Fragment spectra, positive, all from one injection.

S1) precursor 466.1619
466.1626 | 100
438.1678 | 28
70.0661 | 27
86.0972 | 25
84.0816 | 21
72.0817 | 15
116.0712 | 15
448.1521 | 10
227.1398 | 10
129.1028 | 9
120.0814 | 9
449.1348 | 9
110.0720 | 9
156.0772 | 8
Neutral losses: H2O to 448.1521, CO to 438.1678. Tentative formulas, best first: C24H24N3O7+, score 0.81; C16H28N5O9S+, score 0.16. If right, neutral C24H23N3O7, [M+H]+. Under C24H24N3O7+: fragment formulas: 449.1348 C24H21N2O7+, 448.1521 C24H22N3O6+, 438.1678 C23H24N3O6+, 156.0772 C6H10N3O2+, 129.1028 C6H13N2O+, 120.0814 C8H10N+, 116.0712 C5H10NO2+, 110.0720 C5H8N3+, 86.0972 C5H12N+, 84.0816 C5H10N+, 72.0817 C4H10N+, 70.0661 C4H8N+. RT = 9.8 min

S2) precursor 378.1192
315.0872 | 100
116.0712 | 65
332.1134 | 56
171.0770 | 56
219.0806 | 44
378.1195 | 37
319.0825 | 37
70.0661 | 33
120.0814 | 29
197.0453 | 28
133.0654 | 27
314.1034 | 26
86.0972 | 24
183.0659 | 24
Neutral losses: CH2O2 + H2O to 314.1034. By mass alone: 171.0770 C7H11N2O3+, 120.0814 C8H10N+, 116.0712 C5H10NO2+, 86.0972 C5H12N+, 70.0661 C4H8N+. RT = 9.9 min

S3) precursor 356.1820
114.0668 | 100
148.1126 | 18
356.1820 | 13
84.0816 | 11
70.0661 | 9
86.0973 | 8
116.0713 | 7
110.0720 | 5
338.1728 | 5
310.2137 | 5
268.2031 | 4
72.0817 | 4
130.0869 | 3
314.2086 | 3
Composition C16H26N3O6+; not identified further. A better scan would help confirm this. RT = 9.8 min.
Peak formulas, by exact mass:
  356.1820 C16H26N3O6+ precursor
  338.1728 C16H24N3O5+ (H2O lost)
  268.2031 C14H26N3O2+ (C2O4 lost)
  148.1126 C10H14N+
  114.0668 C4H8N3O+
  110.0720 C5H8N3+
  86.0973 C5H12N+
  84.0816 C5H10N+
  72.0817 C4H10N+
  70.0661 C4H8N+

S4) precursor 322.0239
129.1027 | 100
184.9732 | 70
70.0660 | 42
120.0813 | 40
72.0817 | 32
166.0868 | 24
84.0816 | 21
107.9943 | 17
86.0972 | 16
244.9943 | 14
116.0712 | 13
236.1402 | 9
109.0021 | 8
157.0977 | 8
By mass alone: 120.0813 C8H10N+, 116.0712 C5H10NO2+, 86.0972 C5H12N+, 84.0816 C5H10N+, 72.0817 C4H10N+, 70.0660 C4H8N+. RT = 9.7 min

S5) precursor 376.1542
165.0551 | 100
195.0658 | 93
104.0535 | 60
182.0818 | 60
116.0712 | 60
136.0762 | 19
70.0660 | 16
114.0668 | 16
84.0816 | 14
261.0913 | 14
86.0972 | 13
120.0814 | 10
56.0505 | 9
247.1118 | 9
[M+H]+ of C15H25N3O6S; a weak lead is Glu-Met-Pro, CSCCC(NC(=O)C(N)CCC(=O)O)C(=O)N1CCCC1C(=O)O or something close to it. RT = 9.6 min.
Peak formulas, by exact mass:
  261.0913 C10H17N2O4S+
  247.1118 C10H19N2O3S+
  195.0658 C10H11O4+
  182.0818 C9H12NO3+
  165.0551 C9H9O3+
  136.0762 C8H10NO+
  120.0814 C8H10N+
  116.0712 C5H10NO2+
  114.0668 C4H8N3O+
  104.0535 C4H10NS+
  86.0972 C5H12N+
  84.0816 C5H10N+
  70.0660 C4H8N+
  56.0505 C3H6N+

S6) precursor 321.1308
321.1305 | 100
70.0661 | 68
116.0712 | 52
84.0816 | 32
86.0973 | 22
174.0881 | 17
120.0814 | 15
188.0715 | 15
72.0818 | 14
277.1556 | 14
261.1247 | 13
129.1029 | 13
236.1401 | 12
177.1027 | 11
By mass alone: 174.0881 C6H12N3O3+, 120.0814 C8H10N+, 116.0712 C5H10NO2+, 86.0973 C5H12N+, 84.0816 C5H10N+, 72.0818 C4H10N+, 70.0661 C4H8N+. Tentative formulas, best first: C12H21N2O8+, score 0.09. RT = 9.8 min

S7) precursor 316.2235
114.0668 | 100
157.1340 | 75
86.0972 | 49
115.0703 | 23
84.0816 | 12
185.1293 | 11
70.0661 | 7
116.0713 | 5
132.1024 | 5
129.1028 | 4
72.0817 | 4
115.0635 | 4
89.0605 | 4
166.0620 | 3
Ion formula probably C15H30N3O4+. The call may need more than this one scan. RT = 9.7 min.
Peak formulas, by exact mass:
  185.1293 C9H17N2O2+
  157.1340 C8H17N2O+
  132.1024 C6H14NO2+
  129.1028 C6H13N2O+
  114.0668 C4H8N3O+
  86.0972 C5H12N+
  84.0816 C5H10N+
  72.0817 C4H10N+
  70.0661 C4H8N+
Ranked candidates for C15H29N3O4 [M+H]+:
  CC(C)C(N)C(=O)NC(C(=O)NC(C(=O)O)C(C)C)C(C)C: 0.21
  not listed: 0.79

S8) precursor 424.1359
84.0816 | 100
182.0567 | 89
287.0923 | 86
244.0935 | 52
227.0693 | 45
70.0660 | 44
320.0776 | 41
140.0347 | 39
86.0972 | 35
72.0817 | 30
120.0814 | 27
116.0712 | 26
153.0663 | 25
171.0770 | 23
Tentative formulas, best first: C18H22N3O9+, score 0.69. If right, neutral C18H21N3O9, [M+H]+. Under C18H22N3O9+: assigned ions: 320.0776 C15H14NO7+, 287.0923 C16H15O5+, 244.0935 C9H14N3O5+, 182.0567 C7H8N3O3+, 171.0770 C7H11N2O3+, 153.0663 C7H9N2O2+, 140.0347 C6H6NO3+, 120.0814 C8H10N+, 116.0712 C5H10NO2+, 86.0972 C5H12N+, 84.0816 C5H10N+, 72.0817 C4H10N+, 70.0660 C4H8N+. RT = 9.8 min

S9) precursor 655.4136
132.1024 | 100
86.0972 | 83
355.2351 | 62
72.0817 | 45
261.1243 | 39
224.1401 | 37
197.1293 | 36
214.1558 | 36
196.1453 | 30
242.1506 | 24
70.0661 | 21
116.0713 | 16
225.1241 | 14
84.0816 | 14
By mass alone: 116.0713 C5H10NO2+, 86.0972 C5H12N+, 84.0816 C5H10N+, 72.0817 C4H10N+, 70.0661 C4H8N+. RT = 9.8 min

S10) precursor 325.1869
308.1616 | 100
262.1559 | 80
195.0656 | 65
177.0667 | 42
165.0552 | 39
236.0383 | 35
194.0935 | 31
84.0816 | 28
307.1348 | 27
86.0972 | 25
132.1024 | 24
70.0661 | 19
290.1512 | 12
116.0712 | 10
Ion formula probably C15H25N4O4+. A better scan would help confirm this. RT = 9.8 min.
Peak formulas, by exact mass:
  308.1616 C15H22N3O4+ (NH3 lost)
  290.1512 C15H20N3O3+ (H2O + NH3 lost)
  262.1559 C14H20N3O2+ (CH5NO2 lost)
  195.0656 C10H11O4+
  194.0935 C9H12N3O2+
  177.0667 C9H9N2O2+
  165.0552 C9H9O3+
  132.1024 C6H14NO2+
  116.0712 C5H10NO2+
  86.0972 C5H12N+
  84.0816 C5H10N+
  70.0661 C4H8N+

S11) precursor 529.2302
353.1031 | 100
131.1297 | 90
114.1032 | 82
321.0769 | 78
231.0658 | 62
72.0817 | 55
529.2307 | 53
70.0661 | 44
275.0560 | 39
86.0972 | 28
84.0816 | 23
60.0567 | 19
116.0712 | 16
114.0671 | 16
Ion formula probably C26H33N4O8+. RT = 9.8 min.
Peak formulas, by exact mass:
  529.2307 C26H33N4O8+ precursor
  353.1031 C20H17O6+
  321.0769 C19H13O5+
  275.0560 C14H11O6+
  231.0658 C13H11O4+
  131.1297 C5H15N4+
  116.0712 C5H10NO2+
  114.1032 C5H12N3+
  114.0671 C4H8N3O+
  86.0972 C5H12N+
  84.0816 C5H10N+
  72.0817 C4H10N+
  70.0661 C4H8N+

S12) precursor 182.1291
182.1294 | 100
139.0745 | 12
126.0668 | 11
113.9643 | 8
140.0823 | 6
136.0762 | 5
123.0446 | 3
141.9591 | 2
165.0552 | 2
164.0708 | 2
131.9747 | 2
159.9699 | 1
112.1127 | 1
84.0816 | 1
Likely formula C9H15N3O ([M+H]+, ion C9H16N3O+). RT = 9.9 min.
Peak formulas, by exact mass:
  182.1294 C9H16N3O+ precursor
  140.0823 C6H10N3O+ (C3H6 lost)
  139.0745 C6H9N3O+•
  136.0762 C8H10NO+ (CH6N2 lost)
  126.0668 C5H8N3O+ (C4H8 lost)
  112.1127 C7H14N+ (C2H2N2O lost)
  84.0816 C5H10N+ (C4H6N2O lost)

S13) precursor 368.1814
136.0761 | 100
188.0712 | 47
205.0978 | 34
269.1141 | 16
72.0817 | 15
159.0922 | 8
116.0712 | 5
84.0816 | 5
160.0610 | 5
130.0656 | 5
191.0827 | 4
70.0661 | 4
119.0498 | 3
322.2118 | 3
Likely formula C17H25N3O6 ([M+H]+, ion C17H26N3O6+). RT = 9.8 min.
Peak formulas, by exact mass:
  269.1141 C12H17N2O5+ (C5H9NO lost)
  205.0978 C11H13N2O2+
  191.0827 C10H11N2O2+
  188.0712 C11H10NO2+
  160.0610 C6H10NO4+
  159.0922 C10H11N2+
  136.0761 C8H10NO+
  130.0656 C9H8N+
  116.0712 C5H10NO2+
  84.0816 C5H10N+
  72.0817 C4H10N+
  70.0661 C4H8N+

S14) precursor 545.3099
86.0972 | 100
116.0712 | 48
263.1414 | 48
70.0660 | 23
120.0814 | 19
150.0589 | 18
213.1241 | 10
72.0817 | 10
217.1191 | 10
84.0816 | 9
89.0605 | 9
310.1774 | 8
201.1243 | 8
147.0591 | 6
By mass alone: 120.0814 C8H10N+, 116.0712 C5H10NO2+, 89.0605 C4H9O2+, 86.0972 C5H12N+, 84.0816 C5H10N+, 72.0817 C4H10N+, 70.0660 C4H8N+. RT = 9.8 min

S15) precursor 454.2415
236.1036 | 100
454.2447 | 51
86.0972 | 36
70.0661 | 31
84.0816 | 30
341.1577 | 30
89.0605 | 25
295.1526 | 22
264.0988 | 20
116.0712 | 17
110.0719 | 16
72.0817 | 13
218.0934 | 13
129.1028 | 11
By mass alone: 116.0712 C5H10NO2+, 110.0719 C5H8N3+, 89.0605 C4H9O2+, 86.0972 C5H12N+, 84.0816 C5H10N+, 72.0817 C4H10N+, 70.0661 C4H8N+. Tentative formulas, best first: C18H36N3O10+, score 0.16; C19H32N7O6+, score 0.16. RT = 9.7 min

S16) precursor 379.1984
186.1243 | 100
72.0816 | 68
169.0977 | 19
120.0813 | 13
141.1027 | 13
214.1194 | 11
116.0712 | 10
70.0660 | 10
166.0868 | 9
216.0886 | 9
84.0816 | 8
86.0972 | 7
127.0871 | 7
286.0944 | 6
[M+H]+ of C18H26N4O5; a weak lead is Asn-Val-Phe, CC(C)C(NC(=O)C(N)CC(N)=O)C(=O)NC(Cc1ccccc1)C(=O)O or something close to it. RT = 9.7 min.
Peak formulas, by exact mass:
  216.0886 C9H14NO5+
  214.1194 C9H16N3O3+
  186.1243 C8H16N3O2+
  169.0977 C8H13N2O2+
  166.0868 C9H12NO2+
  141.1027 C7H13N2O+
  127.0871 C6H11N2O+
  120.0813 C8H10N+
  116.0712 C5H10NO2+
  86.0972 C5H12N+
  84.0816 C5H10N+
  72.0816 C4H10N+
  70.0660 C4H8N+
Ranked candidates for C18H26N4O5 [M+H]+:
  Asn-Val-Phe, CC(C)C(NC(=O)C(N)CC(N)=O)C(=O)NC(Cc1ccccc1)C(=O)O: 0.67
  not listed: 0.33

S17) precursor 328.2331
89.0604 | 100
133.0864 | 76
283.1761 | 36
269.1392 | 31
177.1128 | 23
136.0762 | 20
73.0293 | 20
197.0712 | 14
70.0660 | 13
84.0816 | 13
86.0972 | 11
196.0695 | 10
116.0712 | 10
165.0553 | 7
Neutral losses: C2H7N to 283.1761. By mass alone: 116.0712 C5H10NO2+, 89.0604 C4H9O2+, 86.0972 C5H12N+, 84.0816 C5H10N+, 73.0293 C3H5O2+, 70.0660 C4H8N+. RT = 9.7 min

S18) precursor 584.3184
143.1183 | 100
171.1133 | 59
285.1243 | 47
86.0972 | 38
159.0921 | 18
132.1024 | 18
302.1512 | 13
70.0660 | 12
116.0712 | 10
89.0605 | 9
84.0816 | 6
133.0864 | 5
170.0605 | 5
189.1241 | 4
By mass alone: 159.0921 C10H11N2+, 116.0712 C5H10NO2+, 89.0605 C4H9O2+, 86.0972 C5H12N+, 84.0816 C5H10N+, 70.0660 C4H8N+. RT = 9.8 min

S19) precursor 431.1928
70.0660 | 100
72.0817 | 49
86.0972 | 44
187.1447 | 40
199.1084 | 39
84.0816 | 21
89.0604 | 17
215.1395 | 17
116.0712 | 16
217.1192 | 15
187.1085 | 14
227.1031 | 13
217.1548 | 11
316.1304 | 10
Likely formula C21H26N4O6 ([M+H]+, ion C21H27N4O6+). RT = 9.7 min.
Peak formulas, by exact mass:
  316.1304 C16H18N3O4+
  227.1031 C10H15N2O4+
  217.1192 C9H17N2O4+
  215.1395 C10H19N2O3+
  199.1084 C9H15N2O3+
  187.1447 C9H19N2O2+
  187.1085 C8H15N2O3+
  116.0712 C5H10NO2+
  86.0972 C5H12N+
  84.0816 C5H10N+
  72.0817 C4H10N+
  70.0660 C4H8N+

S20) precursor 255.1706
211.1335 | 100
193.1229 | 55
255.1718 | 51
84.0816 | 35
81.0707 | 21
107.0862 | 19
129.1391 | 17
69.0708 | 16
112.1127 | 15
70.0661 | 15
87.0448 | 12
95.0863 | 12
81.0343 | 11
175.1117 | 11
Tentative formulas, best first: C13H23N2O3+, score 0.72. Under C13H23N2O3+: assigned ions: 211.1335 C12H19O3+, 193.1229 C12H17O2+, 129.1391 C7H17N2+, 112.1127 C7H14N+, 107.0862 C8H11+, 95.0863 C7H11+, 87.0448 C4H7O2+, 84.0816 C5H10N+, 81.0707 C6H9+, 81.0343 C5H5O+, 70.0661 C4H8N+, 69.0708 C5H9+. RT = 9.8 min

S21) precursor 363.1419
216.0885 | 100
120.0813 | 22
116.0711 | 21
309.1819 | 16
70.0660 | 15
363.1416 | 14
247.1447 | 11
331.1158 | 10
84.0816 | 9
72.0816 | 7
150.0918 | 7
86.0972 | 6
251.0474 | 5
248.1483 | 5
Neutral losses: CH4O to 331.1158. By mass alone: 120.0813 C8H10N+, 116.0711 C5H10NO2+, 86.0972 C5H12N+, 84.0816 C5H10N+, 72.0816 C4H10N+, 70.0660 C4H8N+. RT = 9.9 min

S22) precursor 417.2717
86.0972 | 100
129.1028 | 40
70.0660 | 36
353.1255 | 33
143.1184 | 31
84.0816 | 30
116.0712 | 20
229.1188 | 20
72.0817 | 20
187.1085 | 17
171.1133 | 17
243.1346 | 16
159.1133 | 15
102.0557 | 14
Ion formula probably C19H37N4O6+. RT = 9.7 min.
Peak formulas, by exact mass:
  243.1346 C11H19N2O4+
  229.1188 C10H17N2O4+
  187.1085 C8H15N2O3+
  171.1133 C8H15N2O2+
  159.1133 C7H15N2O2+
  143.1184 C7H15N2O+
  129.1028 C6H13N2O+
  116.0712 C5H10NO2+
  102.0557 C4H8NO2+
  86.0972 C5H12N+
  84.0816 C5H10N+
  72.0817 C4H10N+
  70.0660 C4H8N+

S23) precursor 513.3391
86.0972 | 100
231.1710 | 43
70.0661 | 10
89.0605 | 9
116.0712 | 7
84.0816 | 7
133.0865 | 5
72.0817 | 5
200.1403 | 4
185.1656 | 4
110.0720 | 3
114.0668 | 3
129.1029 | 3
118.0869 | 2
By mass alone: 116.0712 C5H10NO2+, 89.0605 C4H9O2+, 86.0972 C5H12N+, 84.0816 C5H10N+, 72.0817 C4H10N+, 70.0661 C4H8N+. RT = 9.8 min

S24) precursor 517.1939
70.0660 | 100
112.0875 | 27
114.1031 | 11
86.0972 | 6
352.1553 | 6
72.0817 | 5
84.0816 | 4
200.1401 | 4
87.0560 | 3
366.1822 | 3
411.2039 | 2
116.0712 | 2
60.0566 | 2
By mass alone: 114.1031 C5H12N3+, 112.0875 C5H10N3+, 86.0972 C5H12N+, 72.0817 C4H10N+, 70.0660 C4H8N+. Tentative formulas, best first: C24H29N4O9+, score 0.09. RT = 9.7 min

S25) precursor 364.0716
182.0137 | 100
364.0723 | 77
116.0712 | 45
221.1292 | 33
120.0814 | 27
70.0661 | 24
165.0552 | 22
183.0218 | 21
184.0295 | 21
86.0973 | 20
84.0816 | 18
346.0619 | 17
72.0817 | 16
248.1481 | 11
Neutral losses: H2O to 346.0619. By mass alone: 120.0814 C8H10N+, 116.0712 C5H10NO2+, 86.0973 C5H12N+, 84.0816 C5H10N+, 72.0817 C4H10N+, 70.0661 C4H8N+. RT = 9.8 min

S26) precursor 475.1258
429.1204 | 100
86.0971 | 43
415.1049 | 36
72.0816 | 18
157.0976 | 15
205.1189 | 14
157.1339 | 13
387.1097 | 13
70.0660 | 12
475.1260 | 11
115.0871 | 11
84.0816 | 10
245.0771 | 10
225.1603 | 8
Neutral losses: CH2O2 to 429.1204, C2H4O2 to 415.1049. By mass alone: 115.0871 C5H11N2O+, 86.0971 C5H12N+, 84.0816 C5H10N+, 72.0816 C4H10N+, 70.0660 C4H8N+. Tentative formulas, best first: C24H19N4O7+, score 0.32; C16H23N6O9S+, score 0.11. RT = 9.8 min

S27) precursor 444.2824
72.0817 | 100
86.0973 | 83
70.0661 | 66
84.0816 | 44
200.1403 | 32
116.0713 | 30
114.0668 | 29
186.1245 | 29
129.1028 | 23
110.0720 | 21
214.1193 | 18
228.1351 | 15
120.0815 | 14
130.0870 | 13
Ion formula probably C20H38N5O6+. RT = 9.8 min.
Peak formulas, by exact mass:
  228.1351 C10H18N3O3+
  214.1193 C9H16N3O3+
  200.1403 C9H18N3O2+
  186.1245 C8H16N3O2+
  130.0870 C6H12NO2+
  129.1028 C6H13N2O+
  120.0815 C8H10N+
  116.0713 C5H10NO2+
  114.0668 C4H8N3O+
  110.0720 C5H8N3+
  86.0973 C5H12N+
  84.0816 C5H10N+
  72.0817 C4H10N+
  70.0661 C4H8N+

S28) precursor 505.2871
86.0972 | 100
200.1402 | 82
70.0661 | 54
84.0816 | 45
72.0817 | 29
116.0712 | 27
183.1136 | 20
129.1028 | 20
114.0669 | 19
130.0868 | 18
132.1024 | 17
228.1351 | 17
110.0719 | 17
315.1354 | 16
By mass alone: 116.0712 C5H10NO2+, 114.0669 C4H8N3O+, 110.0719 C5H8N3+, 86.0972 C5H12N+, 84.0816 C5H10N+, 72.0817 C4H10N+, 70.0661 C4H8N+. RT = 9.8 min

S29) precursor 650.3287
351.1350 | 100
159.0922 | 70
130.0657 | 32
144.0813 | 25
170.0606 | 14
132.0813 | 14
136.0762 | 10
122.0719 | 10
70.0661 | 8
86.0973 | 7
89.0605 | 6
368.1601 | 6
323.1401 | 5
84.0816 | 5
By mass alone: 159.0922 C10H11N2+, 144.0813 C10H10N+, 132.0813 C9H10N+, 130.0657 C9H8N+, 122.0719 C6H8N3+, 89.0605 C4H9O2+, 86.0973 C5H12N+, 70.0661 C4H8N+. RT = 9.7 min

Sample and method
Organism or sample type: Mus musculus
MS platform: Q-Exactive
Preparation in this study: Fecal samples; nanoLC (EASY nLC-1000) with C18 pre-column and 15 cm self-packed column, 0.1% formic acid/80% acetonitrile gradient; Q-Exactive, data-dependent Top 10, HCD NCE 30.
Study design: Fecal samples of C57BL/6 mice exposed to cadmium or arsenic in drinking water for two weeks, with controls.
Strain: C57BL/6
Material: feces
Time: 2 weeks exposure
Method: nanoLC Q-Exactive positive DDA
Medium: drinking water
Study: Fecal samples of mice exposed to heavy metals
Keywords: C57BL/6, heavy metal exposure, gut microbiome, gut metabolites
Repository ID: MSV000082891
